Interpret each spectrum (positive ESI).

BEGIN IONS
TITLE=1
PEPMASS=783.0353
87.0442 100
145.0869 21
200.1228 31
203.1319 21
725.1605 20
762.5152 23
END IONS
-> Fragments with one fitting formula: 145.0869 C7H13O3+, 87.0442 C4H7O2+. Formula: undetermined. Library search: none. Observed at 9.8 min.

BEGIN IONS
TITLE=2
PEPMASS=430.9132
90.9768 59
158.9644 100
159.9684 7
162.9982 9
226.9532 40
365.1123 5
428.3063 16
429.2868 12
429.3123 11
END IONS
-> Reads as salt cluster ion (C6H6O12Na7+). Estimated probability 0.84. Observed at 10.6 min.

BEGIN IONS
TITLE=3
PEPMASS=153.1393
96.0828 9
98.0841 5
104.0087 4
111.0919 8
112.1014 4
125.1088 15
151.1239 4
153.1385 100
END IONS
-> Ion formula probably C9H17N2+. This scan alone may not settle the call. Observed at 10.7 min.

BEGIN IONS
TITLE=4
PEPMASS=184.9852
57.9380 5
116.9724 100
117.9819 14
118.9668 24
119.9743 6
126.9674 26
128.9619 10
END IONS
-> Reads as inorganic or metal-containing ion. Estimated probability 0.80. Observed at 10.7 min.

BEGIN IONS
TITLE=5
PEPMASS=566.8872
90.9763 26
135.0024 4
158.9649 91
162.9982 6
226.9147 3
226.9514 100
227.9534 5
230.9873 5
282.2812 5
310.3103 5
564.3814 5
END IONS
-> Reads as inorganic or metal-containing ion. Estimated probability 0.80. Observed at 10.9 min.

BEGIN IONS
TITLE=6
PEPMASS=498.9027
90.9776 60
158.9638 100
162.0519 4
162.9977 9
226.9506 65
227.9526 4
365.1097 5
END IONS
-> Reads as salt cluster ion (C7H3O10F6Na6+). Estimated probability 0.96. Observed at 11.0 min.

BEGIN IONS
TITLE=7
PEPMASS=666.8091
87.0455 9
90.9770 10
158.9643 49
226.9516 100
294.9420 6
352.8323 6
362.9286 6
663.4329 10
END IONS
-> Reads as inorganic or metal-containing ion. Estimated probability 0.80. Observed at 11.1 min.

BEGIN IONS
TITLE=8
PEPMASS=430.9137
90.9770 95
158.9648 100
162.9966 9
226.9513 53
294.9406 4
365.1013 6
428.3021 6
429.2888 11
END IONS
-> Reads as inorganic or metal-containing ion. Estimated probability 0.80. Observed at 11.1 min.

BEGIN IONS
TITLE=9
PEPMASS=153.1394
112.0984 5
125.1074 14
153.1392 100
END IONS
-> Ion formula probably C9H17N2+. This scan alone may not settle the call. Estimated probability 0.84. Observed at 11.2 min.
Peaks: 125.1074: C7H13N2+ | 153.1392: precursor

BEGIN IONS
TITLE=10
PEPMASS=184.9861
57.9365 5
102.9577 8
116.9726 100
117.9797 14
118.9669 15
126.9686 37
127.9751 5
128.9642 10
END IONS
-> Reads as inorganic or metal-containing ion. Estimated probability 0.80. Observed at 11.2 min.

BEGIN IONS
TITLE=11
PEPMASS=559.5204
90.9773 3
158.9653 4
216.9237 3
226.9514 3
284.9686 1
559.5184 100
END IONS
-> Ion formula C34H68N2NaO2+; adduct and structure open. This ion alone may not settle the call. Observed at 11.3 min.

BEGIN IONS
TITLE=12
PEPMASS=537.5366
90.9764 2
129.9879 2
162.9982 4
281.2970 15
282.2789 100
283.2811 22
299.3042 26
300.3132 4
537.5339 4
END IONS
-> Tentatively N-[2-(hexadecanoylamino)ethyl]hexadecanamide, CCCCCCCCCCCCCCCC(=O)NCCNC(=O)CCCCCCCCCCCCCCC or a related isomer (C34H68N2O2, [M+H]+). Class: Fatty Acyls. Estimated probability 0.68. Observed at 11.4 min.
Peaks: 281.2970: C18H37N2+ | 282.2789: C18H36NO+ | 299.3042: C18H39N2O+ | 537.5339: precursor
Ranked candidates for C34H68N2O2 [M+H]+: 0.68 N-[2-(hexadecanoylamino)ethyl]hexadecanamide, CCCCCCCCCCCCCCCC(=O)NCCNC(=O)CCCCCCCCCCCCCCC | 0.32 other

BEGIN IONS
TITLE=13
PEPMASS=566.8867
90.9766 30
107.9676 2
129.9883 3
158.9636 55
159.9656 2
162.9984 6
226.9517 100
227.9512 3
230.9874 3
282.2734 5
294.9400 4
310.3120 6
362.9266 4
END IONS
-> Reads as inorganic or metal-containing ion. Estimated probability 0.80. Observed at 11.4 min.

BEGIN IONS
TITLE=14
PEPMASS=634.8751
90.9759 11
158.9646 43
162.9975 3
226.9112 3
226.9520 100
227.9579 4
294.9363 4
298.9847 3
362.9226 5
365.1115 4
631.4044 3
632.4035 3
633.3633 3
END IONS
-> Reads as inorganic or metal-containing ion. Estimated probability 0.80. Observed at 11.5 min.

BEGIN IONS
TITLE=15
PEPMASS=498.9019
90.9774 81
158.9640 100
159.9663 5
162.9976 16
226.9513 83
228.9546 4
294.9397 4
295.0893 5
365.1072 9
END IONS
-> Reads as salt cluster ion (C7H3O10F6Na6+). Estimated probability 0.96. Observed at 11.6 min.

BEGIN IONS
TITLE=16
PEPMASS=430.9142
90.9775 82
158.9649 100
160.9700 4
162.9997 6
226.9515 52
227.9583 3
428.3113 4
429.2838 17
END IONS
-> Reads as salt cluster ion (C6H6O12Na7+). Estimated probability 0.84. Observed at 11.6 min.

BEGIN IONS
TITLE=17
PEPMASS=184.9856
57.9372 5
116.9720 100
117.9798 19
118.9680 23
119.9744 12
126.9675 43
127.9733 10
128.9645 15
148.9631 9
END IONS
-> Reads as inorganic or metal-containing ion. Estimated probability 0.80. Observed at 11.7 min.

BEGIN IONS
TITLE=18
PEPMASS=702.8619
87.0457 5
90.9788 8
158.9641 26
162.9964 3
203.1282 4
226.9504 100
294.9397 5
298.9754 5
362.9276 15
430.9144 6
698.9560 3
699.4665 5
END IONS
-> Reads as salt cluster ion (C7H14O21P2Na9+). This scan alone may not settle the call. Estimated probability 0.73. Observed at 11.8 min.

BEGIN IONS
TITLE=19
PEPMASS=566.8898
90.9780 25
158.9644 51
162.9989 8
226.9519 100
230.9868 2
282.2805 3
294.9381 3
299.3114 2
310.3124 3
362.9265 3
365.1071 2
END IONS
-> Reads as inorganic or metal-containing ion. Estimated probability 0.80. Observed at 11.9 min.

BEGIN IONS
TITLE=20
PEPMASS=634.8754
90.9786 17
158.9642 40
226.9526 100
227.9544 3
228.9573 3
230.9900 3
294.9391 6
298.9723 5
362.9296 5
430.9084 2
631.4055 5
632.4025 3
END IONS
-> Reads as inorganic or metal-containing ion. Estimated probability 0.80. Observed at 12.0 min.

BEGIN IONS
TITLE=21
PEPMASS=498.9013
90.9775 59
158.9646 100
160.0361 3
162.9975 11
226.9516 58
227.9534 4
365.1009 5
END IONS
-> Reads as salt cluster ion (C7H3O10F6Na6+). Estimated probability 0.96. Observed at 12.1 min.

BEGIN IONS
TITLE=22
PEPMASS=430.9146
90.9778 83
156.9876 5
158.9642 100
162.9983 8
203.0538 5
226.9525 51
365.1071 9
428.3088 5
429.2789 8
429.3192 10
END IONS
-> Reads as salt cluster ion (C6H6O12Na7+). Estimated probability 0.84. Observed at 12.2 min.

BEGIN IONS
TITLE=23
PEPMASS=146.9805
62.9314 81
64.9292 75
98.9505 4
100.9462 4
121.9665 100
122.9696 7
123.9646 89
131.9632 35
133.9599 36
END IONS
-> Reads as inorganic or metal-containing ion. Estimated probability 0.80. Observed at 12.4 min.

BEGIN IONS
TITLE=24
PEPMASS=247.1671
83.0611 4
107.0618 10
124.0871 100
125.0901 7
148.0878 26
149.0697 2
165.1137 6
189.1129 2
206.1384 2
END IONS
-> Ion formula probably C12H19N6+. Estimated probability 0.74. Observed at 12.4 min.
Peaks: 124.0871: C6H10N3+ | 148.0878: C8H10N3+ | 165.1137: C8H13N4+

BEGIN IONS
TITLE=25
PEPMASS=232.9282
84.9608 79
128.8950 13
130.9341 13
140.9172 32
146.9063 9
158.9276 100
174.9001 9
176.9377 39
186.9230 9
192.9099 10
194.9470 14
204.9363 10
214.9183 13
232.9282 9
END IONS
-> Reads as inorganic or metal-containing ion. Estimated probability 0.80. Observed at 12.5 min.

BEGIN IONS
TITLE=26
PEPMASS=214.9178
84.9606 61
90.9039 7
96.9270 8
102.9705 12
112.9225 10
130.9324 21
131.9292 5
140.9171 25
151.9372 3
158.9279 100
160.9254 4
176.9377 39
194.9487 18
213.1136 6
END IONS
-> Reads as inorganic or metal-containing ion. Estimated probability 0.80. Observed at 12.5 min.

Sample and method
Organism: Mus musculus
Acquired on: maXis
Preparation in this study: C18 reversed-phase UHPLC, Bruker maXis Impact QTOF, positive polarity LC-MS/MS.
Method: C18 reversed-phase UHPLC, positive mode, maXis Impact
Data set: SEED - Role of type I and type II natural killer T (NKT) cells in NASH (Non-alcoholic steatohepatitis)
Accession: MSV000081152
